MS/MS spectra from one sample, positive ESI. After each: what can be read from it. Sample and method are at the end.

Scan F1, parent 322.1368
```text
#1 mz 322.137 intensity 100 precursor
#2 mz 277.155 intensity 1
#3 mz 265.116 intensity 2 C11H18N2NaO4+ (C2H3NO lost)
#4 mz 259.144 intensity 4
#5 mz 251.100 intensity 1
#6 mz 247.105 intensity 19 C11H16N2NaO3+ (C2H5NO2 lost)
#7 mz 237.121 intensity 1
#8 mz 231.150 intensity 1
#9 mz 225.085 intensity 2 C8H14N2NaO4+ (C5H7NO lost)
#10 mz 219.110 intensity 9 C10H16N2NaO2+
#11 mz 202.106 intensity 1 C7H17NNaO4+
#12 mz 191.082 intensity 2 C10H11N2O2+
#13 mz 160.043 intensity 2
#14 mz 146.060 intensity 2 C9H8NO+
#15 mz 132.102 intensity 1
#16 mz 128.053 intensity 1
#17 mz 123.117 intensity 1
#18 mz 120.081 intensity 1
#19 mz 118.065 intensity 2 C8H8N+
#20 mz 114.037 intensity 2
#21 mz 106.065 intensity 13 C7H8N+
#22 mz 98.021 intensity 5 C2H5NNaO2+
#23 mz 91.054 intensity 1 C7H7+
#24 mz 87.026 intensity 1
#25 mz 86.097 intensity 3 C5H12N+
#26 mz 84.081 intensity 1 C5H10N+
#27 mz 81.070 intensity 1
#28 mz 70.065 intensity 1 C4H8N+
```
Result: Ion formula probably C13H21N3NaO5+. Confidence 0.70. Observed at 8.4 min.

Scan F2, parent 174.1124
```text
#1 mz 174.113 intensity 5 precursor
#2 mz 146.118 intensity 2
#3 mz 132.102 intensity 16 C6H14NO2+ (C2H2O lost)
#4 mz 128.107 intensity 41 C7H14NO+ (CH2O2 lost)
#5 mz 86.096 intensity 100 C5H12N+ (C3H4O3 lost)
#6 mz 72.045 intensity 14 C3H6NO+
```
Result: Tentatively N-acetyl-l-leucine, CC(=O)NC(CC(C)C)C(=O)O or a related isomer (C8H15NO3, [M+H]+). Class: Carboxylic acids and derivatives. Confidence 0.62. Observed at 8.3 min.
Possible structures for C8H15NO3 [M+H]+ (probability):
  N-acetyl-l-leucine, CC(=O)NC(CC(C)C)C(=O)O: 0.62
  N-Acetyl-allo-isoleucine, CCC(C)C(NC(C)=O)C(=O)O: 0.06
  N-acetyl-d-norleucine, CCCCC(NC(C)=O)C(=O)O: 0.06
  not listed: 0.26

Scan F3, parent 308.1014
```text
#1 mz 308.102 intensity 100 precursor
#2 mz 290.092 intensity 4 C17H12N3O2+ (H2O lost)
#3 mz 280.107 intensity 2
#4 mz 264.113 intensity 9 C16H14N3O+ (CO2 lost)
#5 mz 262.097 intensity 14 C16H12N3O+ (CH2O2 lost)
#6 mz 252.113 intensity 2 C15H14N3O+ (C2O2 lost)
#7 mz 249.089 intensity 4
#8 mz 247.086 intensity 25 C16H11N2O+ (CH3NO2 lost)
#9 mz 235.086 intensity 1 C15H11N2O+ (C2H3NO2 lost)
#10 mz 220.100 intensity 1
#11 mz 219.092 intensity 13 C15H11N2+ (C2H3NO3 lost)
#12 mz 206.084 intensity 1
#13 mz 160.043 intensity 5
#14 mz 146.060 intensity 1
#15 mz 123.117 intensity 1
#16 mz 118.065 intensity 1
#17 mz 114.037 intensity 3
#18 mz 106.065 intensity 7 C7H8N+
#19 mz 91.054 intensity 1
#20 mz 87.026 intensity 1
#21 mz 86.096 intensity 1
#22 mz 84.081 intensity 1
#23 mz 81.070 intensity 1
#24 mz 70.065 intensity 1
```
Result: Ion formula probably C17H14N3O3+. This scan alone may not settle the call. Confidence 0.69. Observed at 8.3 min.

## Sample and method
Species: Penicillium
Instrument: Q Exactive
Preparation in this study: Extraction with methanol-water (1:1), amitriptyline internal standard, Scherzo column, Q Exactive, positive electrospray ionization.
Run details: extract: methanol-water (1:1); material: fungal Filtrate; method: Scherzo column, positive ESI, Q Exactive
Title: Tomato Endophyte Positive Mode
Keywords: Tomato, Endophyte
Repository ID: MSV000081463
